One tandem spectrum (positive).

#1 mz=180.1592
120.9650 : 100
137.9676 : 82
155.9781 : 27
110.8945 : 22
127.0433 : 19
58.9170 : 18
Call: Reads as inorganic or metal-containing ion. It comes off at 26.1 min.

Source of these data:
Organism or sample type: Mus musculus
Instrument: Thermo Exactive Plus Orbitrap
Time: 9 h
Genotype: wild type
Material: bone marrow-derived macrophages
Treatment: cystine starvation
Method: HILIC, positive mode
Sample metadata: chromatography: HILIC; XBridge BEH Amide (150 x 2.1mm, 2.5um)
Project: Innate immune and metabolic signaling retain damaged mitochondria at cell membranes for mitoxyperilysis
